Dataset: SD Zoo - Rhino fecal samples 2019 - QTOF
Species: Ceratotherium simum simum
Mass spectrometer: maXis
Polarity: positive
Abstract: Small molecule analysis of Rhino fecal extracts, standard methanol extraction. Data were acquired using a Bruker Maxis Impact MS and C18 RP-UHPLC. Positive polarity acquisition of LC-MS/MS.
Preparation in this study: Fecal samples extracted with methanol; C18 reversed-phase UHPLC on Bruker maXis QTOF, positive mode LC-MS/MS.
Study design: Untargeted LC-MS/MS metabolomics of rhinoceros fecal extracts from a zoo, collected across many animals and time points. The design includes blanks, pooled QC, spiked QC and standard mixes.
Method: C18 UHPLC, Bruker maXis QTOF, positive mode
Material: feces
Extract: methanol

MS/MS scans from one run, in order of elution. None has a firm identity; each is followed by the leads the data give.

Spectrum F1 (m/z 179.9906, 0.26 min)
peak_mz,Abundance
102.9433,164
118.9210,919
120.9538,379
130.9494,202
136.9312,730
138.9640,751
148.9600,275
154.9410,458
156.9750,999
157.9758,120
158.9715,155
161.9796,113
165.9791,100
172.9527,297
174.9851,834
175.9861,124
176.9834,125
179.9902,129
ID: Reads as inorganic or metal-containing ion.

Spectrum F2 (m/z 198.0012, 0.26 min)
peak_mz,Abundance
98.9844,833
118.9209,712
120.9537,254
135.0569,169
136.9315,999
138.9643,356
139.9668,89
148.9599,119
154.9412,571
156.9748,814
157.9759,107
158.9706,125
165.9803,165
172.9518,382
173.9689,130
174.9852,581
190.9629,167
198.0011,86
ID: Reads as inorganic or metal-containing ion.

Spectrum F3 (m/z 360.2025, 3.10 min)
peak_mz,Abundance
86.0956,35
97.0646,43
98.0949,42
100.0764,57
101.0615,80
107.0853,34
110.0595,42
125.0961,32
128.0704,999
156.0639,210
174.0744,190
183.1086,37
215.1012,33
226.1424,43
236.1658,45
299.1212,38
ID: Likely formula C17H29NO7 ([M+H]+, ion C17H30NO7+). Class: Carboxylic acids and derivatives.

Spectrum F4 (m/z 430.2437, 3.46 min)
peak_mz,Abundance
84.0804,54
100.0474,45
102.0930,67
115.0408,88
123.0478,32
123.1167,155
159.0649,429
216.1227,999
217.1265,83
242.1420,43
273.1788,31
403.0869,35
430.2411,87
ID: Likely COC(=O)CCC(=O)OCCN1C(C)(C)CC(OC(=O)CCC(=O)OC)CC1(C)C (C21H35NO8, [M+H]+). Class: Carboxylic acids and derivatives.
Structure candidates for C21H35NO8 [M+H]+, most likely first: COC(=O)CCC(=O)OCCN1C(C)(C)CC(OC(=O)CCC(=O)OC)CC1(C)C: 77%; something else: 23%

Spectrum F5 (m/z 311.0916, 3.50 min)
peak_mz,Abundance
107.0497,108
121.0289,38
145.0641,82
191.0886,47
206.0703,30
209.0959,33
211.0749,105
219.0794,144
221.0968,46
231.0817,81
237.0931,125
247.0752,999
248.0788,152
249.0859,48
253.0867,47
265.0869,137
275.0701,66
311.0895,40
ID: Mass differences fit CH2O2 to 265.0869, CH2O2 + H2O to 247.0752. Likely formula C18H14O5 ([M+H]+, ion C18H15O5+).

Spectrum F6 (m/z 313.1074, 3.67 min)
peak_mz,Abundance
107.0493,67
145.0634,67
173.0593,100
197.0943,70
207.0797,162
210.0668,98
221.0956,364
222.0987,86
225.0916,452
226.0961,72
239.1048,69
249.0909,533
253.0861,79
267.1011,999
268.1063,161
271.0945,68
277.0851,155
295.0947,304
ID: Mass differences fit 2 H2O to 277.0851, CH2O2 to 267.1011, CH2O2 + H2O to 249.0909. Likely formula C18H16O5 ([M+H]+, ion C18H17O5+).

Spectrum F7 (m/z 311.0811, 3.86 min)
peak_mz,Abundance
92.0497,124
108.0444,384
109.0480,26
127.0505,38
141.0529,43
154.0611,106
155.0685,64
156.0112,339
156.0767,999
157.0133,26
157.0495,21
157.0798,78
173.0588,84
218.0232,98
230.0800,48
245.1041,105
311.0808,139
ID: Likely Sulfadimethoxine, COc1cc(NS(=O)(=O)c2ccc(N)cc2)nc(OC)n1 (C12H14N4O4S, [M+H]+). Class: Benzene and substituted derivatives.
Structure candidates for C12H14N4O4S [M+H]+, most likely first: Sulfadimethoxine, COc1cc(NS(=O)(=O)c2ccc(N)cc2)nc(OC)n1: 79%; sulphamoprine, COc1cc(OC)nc(NS(=O)(=O)c2ccc(N)cc2)n1: 9%; Sulfadoxine, COc1ncnc(NS(=O)(=O)c2ccc(N)cc2)c1OC: 5%; something else: 7%

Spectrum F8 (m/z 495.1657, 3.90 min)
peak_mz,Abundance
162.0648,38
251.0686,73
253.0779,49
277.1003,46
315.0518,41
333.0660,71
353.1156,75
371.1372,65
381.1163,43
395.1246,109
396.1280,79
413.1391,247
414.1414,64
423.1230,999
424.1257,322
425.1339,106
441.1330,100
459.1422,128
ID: Mass differences fit 2 H2O to 459.1422, 3 H2O to 441.1330. Ion formula probably C27H27O9+. This ion alone may not settle the call.

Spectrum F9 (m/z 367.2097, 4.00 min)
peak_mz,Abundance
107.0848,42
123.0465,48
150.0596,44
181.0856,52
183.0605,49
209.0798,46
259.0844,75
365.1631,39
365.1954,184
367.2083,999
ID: Ion formula probably C18H32NaO6+. This scan alone may not settle the call.

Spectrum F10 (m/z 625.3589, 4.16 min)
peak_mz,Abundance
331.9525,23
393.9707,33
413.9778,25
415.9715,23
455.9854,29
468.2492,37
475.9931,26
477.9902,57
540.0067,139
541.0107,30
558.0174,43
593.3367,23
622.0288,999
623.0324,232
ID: The ion is C34H49N4O7+. This scan alone may not settle the call. Much of the strong signal is not assigned to this ion.

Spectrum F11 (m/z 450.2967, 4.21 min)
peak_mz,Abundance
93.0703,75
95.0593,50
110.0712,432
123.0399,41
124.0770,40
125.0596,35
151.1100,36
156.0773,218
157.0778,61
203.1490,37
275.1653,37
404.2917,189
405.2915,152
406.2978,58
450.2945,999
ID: Mass differences fit CH2O2 to 404.2917. Likely formula C24H39N3O5 ([M+H]+, ion C24H40N3O5+). Class: Carboxylic acids and derivatives.

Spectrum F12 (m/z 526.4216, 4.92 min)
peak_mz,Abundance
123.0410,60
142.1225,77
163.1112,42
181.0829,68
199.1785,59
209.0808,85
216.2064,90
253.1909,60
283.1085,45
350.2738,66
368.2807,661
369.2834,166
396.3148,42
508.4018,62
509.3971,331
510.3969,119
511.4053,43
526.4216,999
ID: Mass differences fit NH3 to 509.3971. Ion formula probably C29H56N3O5+.

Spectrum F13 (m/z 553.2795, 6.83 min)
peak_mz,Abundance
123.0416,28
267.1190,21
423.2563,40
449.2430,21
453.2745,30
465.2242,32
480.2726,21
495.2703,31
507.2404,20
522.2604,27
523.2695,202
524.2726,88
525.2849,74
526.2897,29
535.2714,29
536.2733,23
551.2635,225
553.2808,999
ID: Mass differences fit H2O to 535.2714, CO to 525.2849, CH2O to 523.2695. Ion formula probably C30H42NaO8+. This scan alone may not settle the call.

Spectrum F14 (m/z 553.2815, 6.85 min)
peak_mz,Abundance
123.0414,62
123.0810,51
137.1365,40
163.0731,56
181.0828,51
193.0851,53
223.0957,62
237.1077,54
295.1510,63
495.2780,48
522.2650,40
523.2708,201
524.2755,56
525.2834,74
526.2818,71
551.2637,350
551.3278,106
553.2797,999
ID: Mass differences fit CH2O to 523.2708. Ion formula probably C30H42NaO8+. This scan alone may not settle the call.

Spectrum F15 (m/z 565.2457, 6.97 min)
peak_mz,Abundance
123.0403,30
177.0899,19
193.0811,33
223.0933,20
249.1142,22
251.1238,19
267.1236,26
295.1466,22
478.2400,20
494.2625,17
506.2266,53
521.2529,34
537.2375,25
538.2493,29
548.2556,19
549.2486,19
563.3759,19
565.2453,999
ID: Mass differences fit CO2 to 521.2529. Ion formula probably C33H33N4O5+. Class: Tetrapyrroles and derivatives. This scan alone may not settle the call.

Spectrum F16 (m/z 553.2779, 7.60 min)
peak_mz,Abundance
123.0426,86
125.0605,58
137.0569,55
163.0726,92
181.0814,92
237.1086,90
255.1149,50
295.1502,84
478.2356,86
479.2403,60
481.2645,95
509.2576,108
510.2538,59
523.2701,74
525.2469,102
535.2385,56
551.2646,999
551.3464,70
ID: Mass differences fit C2H4 to 525.2469. Ion formula probably C30H42NaO8+.

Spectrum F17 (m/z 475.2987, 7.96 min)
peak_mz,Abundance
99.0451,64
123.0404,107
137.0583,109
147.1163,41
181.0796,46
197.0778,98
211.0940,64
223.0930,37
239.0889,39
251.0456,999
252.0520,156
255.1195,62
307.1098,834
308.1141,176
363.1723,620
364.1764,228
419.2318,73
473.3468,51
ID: Likely formula C28H43O4P ([M+H]+, ion C28H44O4P+). Class: Organic phosphoric acids and derivatives.
Structure candidates for C28H43O4P [M+H]+, most likely first: bis(2,4-ditert-butylphenyl) hydrogen phosphate, CC(C)(C)c1ccc(OP(=O)(O)Oc2ccc(C(C)(C)C)cc2C(C)(C)C)c(C(C)(C)C)c1: 30%; bis(2,6-ditert-butylphenyl) hydrogen phosphate, CC(C)(C)c1cccc(C(C)(C)C)c1OP(=O)(O)Oc1c(C(C)(C)C)cccc1C(C)(C)C: 7%; CC(C)(C)CC(C)(C)c1ccc(OP(=O)(O)Oc2ccc(C(C)(C)CC(C)(C)C)cc2)cc1: 4%; bis(3,5-ditert-butylphenyl) hydrogen phosphate, CC(C)(C)c1cc(OP(=O)(O)Oc2cc(C(C)(C)C)cc(C(C)(C)C)c2)cc(C(C)(C)C)c1: 3%; something else: 56%

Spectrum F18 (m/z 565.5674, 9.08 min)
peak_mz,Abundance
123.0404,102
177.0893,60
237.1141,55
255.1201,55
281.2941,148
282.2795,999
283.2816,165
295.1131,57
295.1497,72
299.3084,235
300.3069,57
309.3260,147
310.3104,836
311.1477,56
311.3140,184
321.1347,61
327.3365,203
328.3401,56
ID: [M+H]+ of C36H72N2O2; probably N-[2-(hexadecanoylamino)ethyl]octadecanamide, CCCCCCCCCCCCCCCCCC(=O)NCCNC(=O)CCCCCCCCCCCCCCC or a near isomer.
Structure candidates for C36H72N2O2 [M+H]+, most likely first: N-[2-(hexadecanoylamino)ethyl]octadecanamide, CCCCCCCCCCCCCCCCCC(=O)NCCNC(=O)CCCCCCCCCCCCCCC: 70%; something else: 30%

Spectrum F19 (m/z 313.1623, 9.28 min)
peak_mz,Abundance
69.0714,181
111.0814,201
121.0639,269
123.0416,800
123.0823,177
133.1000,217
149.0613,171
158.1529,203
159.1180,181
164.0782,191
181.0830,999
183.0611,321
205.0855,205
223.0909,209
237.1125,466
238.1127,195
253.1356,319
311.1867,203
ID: Mass differences fit C6H12O6 to 133.1000. Ion formula probably C14H26NaO6+. This scan alone may not settle the call.

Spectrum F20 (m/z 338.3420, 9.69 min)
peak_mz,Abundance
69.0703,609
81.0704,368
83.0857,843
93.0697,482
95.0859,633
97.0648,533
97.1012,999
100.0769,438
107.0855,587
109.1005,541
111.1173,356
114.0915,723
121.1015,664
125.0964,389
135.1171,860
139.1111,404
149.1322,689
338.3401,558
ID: Likely formula C22H43NO ([M+H]+, ion C22H44NO+). Class: Fatty Acyls.

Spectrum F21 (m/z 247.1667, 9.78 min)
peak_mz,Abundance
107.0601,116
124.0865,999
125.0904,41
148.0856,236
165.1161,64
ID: Ion formula probably C12H19N6+.

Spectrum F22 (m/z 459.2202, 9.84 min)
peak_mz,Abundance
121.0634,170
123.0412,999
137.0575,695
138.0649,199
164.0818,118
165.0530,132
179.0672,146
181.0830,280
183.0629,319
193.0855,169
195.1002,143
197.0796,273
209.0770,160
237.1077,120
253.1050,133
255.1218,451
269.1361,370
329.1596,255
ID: Ion formula probably C20H36NaO10+. This ion alone may not settle the call.

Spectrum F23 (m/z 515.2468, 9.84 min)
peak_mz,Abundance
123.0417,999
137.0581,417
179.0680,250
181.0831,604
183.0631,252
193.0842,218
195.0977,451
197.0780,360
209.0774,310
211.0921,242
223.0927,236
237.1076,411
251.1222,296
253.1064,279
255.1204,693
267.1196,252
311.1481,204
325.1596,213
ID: Ion formula probably C23H40NaO11+. This scan alone may not settle the call.

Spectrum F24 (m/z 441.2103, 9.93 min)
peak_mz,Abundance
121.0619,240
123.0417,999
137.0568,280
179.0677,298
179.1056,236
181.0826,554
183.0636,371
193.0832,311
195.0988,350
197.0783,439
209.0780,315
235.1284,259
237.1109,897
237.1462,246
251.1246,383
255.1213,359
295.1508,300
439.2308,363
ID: Likely formula C20H34O9 ([M+Na]+, ion C20H34NaO9+). This scan alone may not settle the call.

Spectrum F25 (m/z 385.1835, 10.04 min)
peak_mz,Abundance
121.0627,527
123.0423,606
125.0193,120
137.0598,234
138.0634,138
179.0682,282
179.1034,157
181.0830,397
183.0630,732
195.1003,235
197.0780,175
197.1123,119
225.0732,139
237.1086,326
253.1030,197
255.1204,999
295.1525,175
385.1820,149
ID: Ion formula probably C17H30NaO8+.
